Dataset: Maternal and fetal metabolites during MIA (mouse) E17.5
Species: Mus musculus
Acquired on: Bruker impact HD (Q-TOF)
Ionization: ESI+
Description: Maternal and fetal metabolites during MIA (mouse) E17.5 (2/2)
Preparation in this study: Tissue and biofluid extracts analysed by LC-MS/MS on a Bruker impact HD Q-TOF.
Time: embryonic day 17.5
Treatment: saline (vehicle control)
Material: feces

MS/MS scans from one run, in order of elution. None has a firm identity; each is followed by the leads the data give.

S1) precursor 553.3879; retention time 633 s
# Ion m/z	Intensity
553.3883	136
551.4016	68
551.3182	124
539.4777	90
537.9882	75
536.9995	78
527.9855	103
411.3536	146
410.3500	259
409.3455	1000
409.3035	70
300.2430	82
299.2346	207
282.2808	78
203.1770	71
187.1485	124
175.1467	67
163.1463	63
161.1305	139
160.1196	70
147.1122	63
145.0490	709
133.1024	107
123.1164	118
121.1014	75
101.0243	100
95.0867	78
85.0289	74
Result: By mass alone: 147.1122 C6H15N2O2+, 123.1164 C9H15+, 121.1014 C9H13+.

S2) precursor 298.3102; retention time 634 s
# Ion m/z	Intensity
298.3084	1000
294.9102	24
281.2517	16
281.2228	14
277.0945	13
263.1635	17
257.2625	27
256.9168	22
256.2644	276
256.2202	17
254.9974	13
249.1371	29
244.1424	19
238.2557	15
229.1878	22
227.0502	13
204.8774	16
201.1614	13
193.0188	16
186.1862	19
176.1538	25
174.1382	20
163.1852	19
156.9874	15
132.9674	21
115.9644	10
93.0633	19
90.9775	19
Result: Ion formula probably C19H40NO+.

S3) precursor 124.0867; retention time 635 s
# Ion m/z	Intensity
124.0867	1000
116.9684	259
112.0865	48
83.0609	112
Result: Composition C6H10N3+; not identified further. This scan alone may not settle the call.

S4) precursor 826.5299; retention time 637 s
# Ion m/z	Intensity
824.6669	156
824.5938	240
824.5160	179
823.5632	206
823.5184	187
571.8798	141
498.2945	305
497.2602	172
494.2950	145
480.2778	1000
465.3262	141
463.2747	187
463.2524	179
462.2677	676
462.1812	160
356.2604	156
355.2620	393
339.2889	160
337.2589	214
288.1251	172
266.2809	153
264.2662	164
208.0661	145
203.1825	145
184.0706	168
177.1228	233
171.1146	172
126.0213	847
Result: Ion formula probably C46H78NNaO8P+. This ion alone may not settle the call.

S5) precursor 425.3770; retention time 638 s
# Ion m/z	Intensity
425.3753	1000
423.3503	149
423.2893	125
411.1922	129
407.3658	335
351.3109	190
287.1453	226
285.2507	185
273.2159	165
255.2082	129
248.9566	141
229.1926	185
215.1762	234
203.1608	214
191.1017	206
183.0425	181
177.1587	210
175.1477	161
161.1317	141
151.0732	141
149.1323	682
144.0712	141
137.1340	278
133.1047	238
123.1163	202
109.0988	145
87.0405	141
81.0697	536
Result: Composition C30H49O+; not identified further. Much of the strong signal is not assigned to this ion.

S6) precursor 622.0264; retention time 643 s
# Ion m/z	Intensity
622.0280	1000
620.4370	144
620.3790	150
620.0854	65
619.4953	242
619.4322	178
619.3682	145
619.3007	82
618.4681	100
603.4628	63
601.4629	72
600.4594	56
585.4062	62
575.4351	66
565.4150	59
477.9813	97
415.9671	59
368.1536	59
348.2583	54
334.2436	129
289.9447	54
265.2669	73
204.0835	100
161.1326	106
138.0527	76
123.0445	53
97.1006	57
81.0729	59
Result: By mass alone: 161.1326 C12H17+, 97.1006 C7H13+.

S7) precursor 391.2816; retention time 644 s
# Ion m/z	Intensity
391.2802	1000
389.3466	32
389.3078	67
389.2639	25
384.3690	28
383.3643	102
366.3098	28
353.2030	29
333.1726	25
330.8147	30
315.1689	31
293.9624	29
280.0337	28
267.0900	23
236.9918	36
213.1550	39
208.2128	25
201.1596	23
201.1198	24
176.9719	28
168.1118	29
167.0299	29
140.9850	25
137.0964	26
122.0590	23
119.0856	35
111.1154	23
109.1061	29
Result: Ion formula probably C22H40NaO4+. This ion alone may not settle the call.

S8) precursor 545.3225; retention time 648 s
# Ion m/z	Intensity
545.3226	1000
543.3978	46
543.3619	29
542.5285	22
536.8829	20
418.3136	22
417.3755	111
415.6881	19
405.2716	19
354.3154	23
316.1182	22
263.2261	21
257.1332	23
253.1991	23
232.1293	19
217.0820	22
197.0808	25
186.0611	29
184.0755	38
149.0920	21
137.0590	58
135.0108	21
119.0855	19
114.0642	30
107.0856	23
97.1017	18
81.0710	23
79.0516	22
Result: By mass alone: 119.0855 C9H11+, 107.0856 C8H11+.

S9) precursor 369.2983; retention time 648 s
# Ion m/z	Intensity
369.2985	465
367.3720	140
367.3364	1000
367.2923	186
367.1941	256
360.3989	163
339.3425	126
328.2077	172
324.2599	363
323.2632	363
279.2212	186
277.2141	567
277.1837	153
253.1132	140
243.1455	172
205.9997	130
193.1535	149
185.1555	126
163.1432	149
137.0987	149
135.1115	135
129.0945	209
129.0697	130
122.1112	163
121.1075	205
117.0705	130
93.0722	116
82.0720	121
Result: Ion formula probably C22H41O4+. This scan alone may not settle the call. Much of the strong signal is not assigned to this ion.

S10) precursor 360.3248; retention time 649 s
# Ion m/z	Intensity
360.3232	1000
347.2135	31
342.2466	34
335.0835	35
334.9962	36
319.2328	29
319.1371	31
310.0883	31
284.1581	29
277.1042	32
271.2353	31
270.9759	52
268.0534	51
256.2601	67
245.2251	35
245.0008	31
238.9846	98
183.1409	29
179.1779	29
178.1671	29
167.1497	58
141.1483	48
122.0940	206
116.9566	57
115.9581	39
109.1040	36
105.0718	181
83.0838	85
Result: Composition C24H42NO+; not identified further.

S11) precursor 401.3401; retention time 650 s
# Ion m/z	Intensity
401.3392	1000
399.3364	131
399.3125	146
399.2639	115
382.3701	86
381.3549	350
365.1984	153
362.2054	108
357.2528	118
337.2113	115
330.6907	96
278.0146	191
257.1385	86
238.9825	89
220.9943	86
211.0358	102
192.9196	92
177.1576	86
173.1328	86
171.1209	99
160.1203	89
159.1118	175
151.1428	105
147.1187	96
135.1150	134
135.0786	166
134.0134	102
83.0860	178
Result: Ion formula probably C27H45O2+. Much of the strong signal is not assigned to this ion.

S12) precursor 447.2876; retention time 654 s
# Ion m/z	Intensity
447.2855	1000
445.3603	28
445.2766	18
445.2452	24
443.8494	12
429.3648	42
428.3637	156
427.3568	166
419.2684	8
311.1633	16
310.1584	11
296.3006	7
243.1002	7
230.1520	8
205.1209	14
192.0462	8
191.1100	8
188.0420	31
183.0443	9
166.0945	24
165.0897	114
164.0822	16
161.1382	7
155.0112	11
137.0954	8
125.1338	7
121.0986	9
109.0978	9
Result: Ion formula probably C28H40NaO3+. This ion alone may not settle the call.

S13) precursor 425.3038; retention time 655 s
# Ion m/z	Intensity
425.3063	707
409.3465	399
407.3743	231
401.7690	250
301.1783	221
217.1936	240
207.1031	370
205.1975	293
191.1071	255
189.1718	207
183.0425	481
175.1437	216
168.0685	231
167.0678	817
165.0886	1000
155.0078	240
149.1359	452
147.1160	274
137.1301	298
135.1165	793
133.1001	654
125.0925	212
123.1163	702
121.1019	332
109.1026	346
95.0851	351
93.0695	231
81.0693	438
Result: By mass alone: 147.1160 C11H15+, 135.1165 C10H15+, 133.1001 C10H13+, 123.1163 C9H15+, 95.0851 C7H11+, 93.0695 C7H9+, 81.0693 C6H9+.

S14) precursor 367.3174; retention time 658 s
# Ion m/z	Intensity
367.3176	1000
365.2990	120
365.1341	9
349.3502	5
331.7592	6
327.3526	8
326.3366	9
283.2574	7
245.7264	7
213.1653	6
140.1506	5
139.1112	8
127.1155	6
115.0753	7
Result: Composition C21H44NaO3+; not identified further. This ion alone may not settle the call.

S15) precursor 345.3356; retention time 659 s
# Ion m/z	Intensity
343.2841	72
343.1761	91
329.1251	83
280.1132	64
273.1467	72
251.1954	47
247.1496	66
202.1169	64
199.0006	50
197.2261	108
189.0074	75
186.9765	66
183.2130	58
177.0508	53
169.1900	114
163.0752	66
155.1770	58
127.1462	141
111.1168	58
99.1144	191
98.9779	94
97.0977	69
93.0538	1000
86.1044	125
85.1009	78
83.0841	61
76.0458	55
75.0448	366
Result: Likely the lipid MG O-18:0 (C21H44O3, [M+H]+).
Fragment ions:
85.1009 = C6H13+
93.0538 = C3H9O3+
111.1168 = C8H15+
197.2261 = C14H29+ loss of C7H16O3
